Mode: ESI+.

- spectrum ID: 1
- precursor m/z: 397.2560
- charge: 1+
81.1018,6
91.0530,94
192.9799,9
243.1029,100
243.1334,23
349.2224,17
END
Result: Ion formula probably C22H37O6+. This scan alone may not settle the call. Some main peaks are unassigned, so the spectrum may be mixed. RT = 174 s

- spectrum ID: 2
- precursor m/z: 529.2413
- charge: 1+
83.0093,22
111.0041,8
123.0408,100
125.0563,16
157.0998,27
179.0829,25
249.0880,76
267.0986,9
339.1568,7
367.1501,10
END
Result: Ion formula probably C27H38NaO9+. RT = 175 s.
Chance of each structure for C27H38O9 [M+Na]+: 0.21 CC=C(C)C(=O)OC1C=C(C)C2C3OC(=O)C(C)(O)C3C(OC(=O)C(C)CC)CC(C)(OC(C)=O)C12 | 0.79 other
Annotated peaks: 367.1501 = C20H24NaO5+ (loss of C7H14O4) | 267.0986 = C15H16NaO3+ | 249.0880 = C15H14NaO2+ | 157.0998 = C12H13+ | 125.0563 = C5H10NaO2+ | 123.0408 = C5H8NaO2+ | 111.0041 = C3H4NaO3+ | 83.0093 = C2H4NaO2+

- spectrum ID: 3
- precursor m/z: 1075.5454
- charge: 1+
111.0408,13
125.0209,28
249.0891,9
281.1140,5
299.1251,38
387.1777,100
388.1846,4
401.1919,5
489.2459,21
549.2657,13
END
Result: Ion formula probably C54H84NaO20+. RT = 177 s.
Annotated peaks: 281.1140 = C16H18NaO3+ | 125.0209 = C4H6NaO3+ | 111.0408 = C4H8NaO2+

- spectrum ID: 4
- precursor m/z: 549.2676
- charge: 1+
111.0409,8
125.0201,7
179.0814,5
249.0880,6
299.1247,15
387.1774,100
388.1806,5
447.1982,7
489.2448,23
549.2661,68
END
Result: Ion formula probably C27H42NaO10+. RT = 178 s.
Annotated peaks: 549.2661 = C27H42NaO10+ precursor | 489.2448 = C25H38NaO8+ (loss of C2H4O2) | 387.1774 = C20H28NaO6+ (loss of C7H14O4) | 125.0201 = C4H6NaO3+ | 111.0409 = C4H8NaO2+

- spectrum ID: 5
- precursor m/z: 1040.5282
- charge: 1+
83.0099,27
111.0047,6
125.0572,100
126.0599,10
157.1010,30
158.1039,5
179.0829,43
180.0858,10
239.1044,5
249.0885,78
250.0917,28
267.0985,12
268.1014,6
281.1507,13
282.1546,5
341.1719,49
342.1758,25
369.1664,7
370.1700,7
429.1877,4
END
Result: Composition C54H80NaO18+; not identified further. The selected precursor is its M+1 isotope peak. RT = 181 s

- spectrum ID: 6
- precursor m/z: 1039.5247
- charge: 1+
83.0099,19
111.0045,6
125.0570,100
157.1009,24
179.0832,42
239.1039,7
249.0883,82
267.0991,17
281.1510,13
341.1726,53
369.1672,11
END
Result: Ion formula probably C54H80NaO18+. RT = 181 s.
Annotated peaks: 249.0883 = C15H14NaO2+ | 239.1039 = C14H16NaO2+ | 157.1009 = C12H13+ | 125.0570 = C5H10NaO2+ | 111.0045 = C3H4NaO3+ | 83.0099 = C2H4NaO2+

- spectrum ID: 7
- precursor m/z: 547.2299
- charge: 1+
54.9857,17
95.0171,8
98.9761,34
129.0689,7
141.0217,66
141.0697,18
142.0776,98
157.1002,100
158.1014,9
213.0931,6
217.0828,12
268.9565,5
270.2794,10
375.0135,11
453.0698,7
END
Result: Ion C27H40KO9+, likely [M+K]+ of C27H40O9; structure open. Another ion of the same compound would help confirm this. RT = 183 s.
Annotated peaks: 217.0828 = C8H18KO4+ | 157.1002 = C12H13+ | 142.0776 = C11H10+• | 141.0697 = C11H9+ | 129.0689 = C10H9+

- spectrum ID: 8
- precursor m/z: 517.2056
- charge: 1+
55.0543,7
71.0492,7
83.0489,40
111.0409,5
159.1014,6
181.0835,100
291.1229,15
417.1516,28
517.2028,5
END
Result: Ion C25H34NaO10+, likely [M+Na]+ of C25H34O10; structure open. RT = 186 s.
Chance of each structure for C25H34O10 [M+Na]+: 0.48 CC=C(C)C(=O)OC(c1cc(OC)c2c(c1)OCO2)C(C)OC(=O)C(C)(O)C(C)OC(=O)CCC | 0.09 CC=C(C)C(=O)OC(c1cc(OC)c2c(c1)OCO2)C(C)OC(=O)C(O)C(C)OC(=O)CC(C)C | 0.03 COc1cc(C(OC(=O)C=C(C)C)C(C)OC(=O)C(O)C(C)OC(=O)CC(C)C)cc2c1OCO2 | 0.40 other
Annotated peaks: 517.2028 = C25H34NaO10+ precursor | 291.1229 = C16H19O5+ | 181.0835 = C8H14NaO3+ | 159.1014 = C8H15O3+ | 111.0409 = C4H8NaO2+ | 83.0489 = C5H7O+ | 71.0492 = C4H7O+ | 55.0543 = C4H7+

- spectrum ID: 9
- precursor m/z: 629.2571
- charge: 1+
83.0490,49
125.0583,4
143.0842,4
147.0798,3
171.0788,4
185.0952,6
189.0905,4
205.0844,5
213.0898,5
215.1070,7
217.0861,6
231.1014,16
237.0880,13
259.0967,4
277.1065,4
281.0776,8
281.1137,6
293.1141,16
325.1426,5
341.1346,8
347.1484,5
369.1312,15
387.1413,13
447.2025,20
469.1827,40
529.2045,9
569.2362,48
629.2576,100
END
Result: Ion formula probably C31H42NaO12+. RT = 186 s.
Annotated peaks: 629.2576 = C31H42NaO12+ precursor | 447.2025 = C24H31O8+ (loss of C7H11NaO4) | 347.1484 = C19H23O6+ | 341.1346 = C18H22NaO5+ | 325.1426 = C20H21O4+ | 293.1141 = C17H18NaO3+ | 281.1137 = C16H18NaO3+ | 281.0776 = C15H14NaO4+ | 277.1065 = C15H17O5+ | 259.0967 = C15H15O4+ | 237.0880 = C14H14NaO2+ | 231.1014 = C14H15O3+ | 217.0861 = C13H13O3+ | 215.1070 = C14H15O2+ | 213.0898 = C14H13O2+ | 189.0905 = C12H13O2+ | 185.0952 = C13H13O+ | 147.0798 = C10H11O+ | 143.0842 = C11H11+ | 125.0583 = C7H9O2+ | 83.0490 = C5H7O+

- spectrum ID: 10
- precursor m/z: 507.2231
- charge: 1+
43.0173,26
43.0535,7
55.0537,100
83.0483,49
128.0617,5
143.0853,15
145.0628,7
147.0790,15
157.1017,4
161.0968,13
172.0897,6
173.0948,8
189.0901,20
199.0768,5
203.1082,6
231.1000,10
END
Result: Ion formula probably C26H35O10+. RT = 187 s.
Annotated peaks: 231.1000 = C14H15O3+ | 189.0901 = C12H13O2+ | 173.0948 = C12H13O+ | 161.0968 = C11H13O+ | 157.1017 = C12H13+ | 147.0790 = C10H11O+ | 143.0853 = C11H11+ | 83.0483 = C5H7O+ | 55.0537 = C4H7+ | 43.0535 = C3H7+ | 43.0173 = C2H3O+

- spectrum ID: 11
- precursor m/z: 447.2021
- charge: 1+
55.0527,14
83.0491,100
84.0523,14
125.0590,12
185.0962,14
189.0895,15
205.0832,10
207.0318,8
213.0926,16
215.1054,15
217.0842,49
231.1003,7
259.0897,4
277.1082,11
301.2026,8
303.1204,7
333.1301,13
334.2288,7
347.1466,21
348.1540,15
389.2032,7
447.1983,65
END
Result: Ion C24H31O8+, likely [M+H]+ of C24H30O8; structure open. RT = 188 s.
Annotated peaks: 447.1983 = C24H31O8+ precursor | 348.1540 = C19H24O6+• | 347.1466 = C19H23O6+ (loss of C5H8O2) | 333.1301 = C18H21O6+ (loss of C6H10O2) | 303.1204 = C17H19O5+ (loss of C7H12O3) | 277.1082 = C15H17O5+ (loss of C9H14O3) | 231.1003 = C14H15O3+ | 217.0842 = C13H13O3+ | 215.1054 = C14H15O2+ | 189.0895 = C12H13O2+ | 185.0962 = C13H13O+ | 125.0590 = C7H9O2+ | 83.0491 = C5H7O+

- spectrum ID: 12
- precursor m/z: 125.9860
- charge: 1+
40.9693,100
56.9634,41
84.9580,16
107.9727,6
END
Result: Likely inorganic or metal-containing ion. RT = 190 s

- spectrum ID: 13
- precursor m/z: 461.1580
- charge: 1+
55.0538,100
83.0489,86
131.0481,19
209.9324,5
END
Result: Ion C25H26NaO7+, likely [M+Na]+ of C25H26O7; structure open. This scan alone may not settle the call. RT = 190 s.
Annotated peaks: 131.0481 = C9H7O+ | 83.0489 = C5H7O+ | 55.0538 = C4H7+

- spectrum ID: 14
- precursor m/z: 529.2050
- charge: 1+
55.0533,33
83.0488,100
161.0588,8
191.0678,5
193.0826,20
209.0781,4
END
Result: Tentatively Neohelmanthicin A, CC=C(C)C(=O)OC(c1cc(OC)c2c(c1)OCO2)C(C)OC(=O)C(C)(O)C(C)OC(=O)C(C)=CC (C26H34O10, [M+Na]+). RT = 192 s.
Chance of each structure for C26H34O10 [M+Na]+: 0.58 Neohelmanthicin A, CC=C(C)C(=O)OC(c1cc(OC)c2c(c1)OCO2)C(C)OC(=O)C(C)(O)C(C)OC(=O)C(C)=CC | 0.42 other
Annotated peaks: 209.0781 = C9H14NaO4+ | 193.0826 = C9H14NaO3+ | 191.0678 = C9H12NaO3+ | 161.0588 = C10H9O2+ | 83.0488 = C5H7O+ | 55.0533 = C4H7+

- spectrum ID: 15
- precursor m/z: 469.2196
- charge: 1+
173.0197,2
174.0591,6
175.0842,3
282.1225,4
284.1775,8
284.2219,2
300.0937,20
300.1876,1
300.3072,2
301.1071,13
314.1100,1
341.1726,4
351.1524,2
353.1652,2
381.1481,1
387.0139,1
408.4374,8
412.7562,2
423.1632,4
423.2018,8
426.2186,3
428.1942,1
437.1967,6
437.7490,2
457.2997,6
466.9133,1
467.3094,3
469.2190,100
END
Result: Ion formula probably C25H34NaO7+. RT = 193 s

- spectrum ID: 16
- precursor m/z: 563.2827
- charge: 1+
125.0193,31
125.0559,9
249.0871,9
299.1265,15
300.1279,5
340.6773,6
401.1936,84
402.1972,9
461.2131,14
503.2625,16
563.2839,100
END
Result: Ion formula probably C28H44NaO10+. RT = 194 s.
Annotated peaks: 563.2839 = C28H44NaO10+ precursor | 401.1936 = C21H30NaO6+ (loss of C7H14O4) | 125.0559 = C5H10NaO2+

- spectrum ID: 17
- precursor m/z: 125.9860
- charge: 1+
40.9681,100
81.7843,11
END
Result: Likely inorganic or metal-containing ion. This scan alone may not settle the call. RT = 196 s

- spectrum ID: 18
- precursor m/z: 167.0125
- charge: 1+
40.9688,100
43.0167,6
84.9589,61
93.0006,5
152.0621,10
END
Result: Likely inorganic or metal-containing ion. RT = 197 s

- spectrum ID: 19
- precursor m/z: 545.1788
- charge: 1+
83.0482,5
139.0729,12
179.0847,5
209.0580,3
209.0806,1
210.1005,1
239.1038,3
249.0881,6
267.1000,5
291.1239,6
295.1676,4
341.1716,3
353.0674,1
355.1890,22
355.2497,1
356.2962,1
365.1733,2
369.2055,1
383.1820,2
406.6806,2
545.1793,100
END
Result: Ion C26H34KO10+, likely [M+K]+ of C26H34O10; structure open. Class: Benzodioxoles. Another ion of the same compound would help confirm this. RT = 200 s.
Annotated peaks: 545.1793 = C26H34KO10+ precursor | 369.2055 = C23H29O4+ (loss of C3H5KO6) | 291.1239 = C16H19O5+ | 249.0881 = C12H18KO3+ | 239.1038 = C11H20KO3+ | 209.0806 = C11H13O4+ | 179.0847 = C14H11+ | 83.0482 = C5H7O+

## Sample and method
Species: Thapsia garganica
Preparation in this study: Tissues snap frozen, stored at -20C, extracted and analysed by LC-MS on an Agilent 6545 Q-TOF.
Title: Thapsia Chemical Defense
Repository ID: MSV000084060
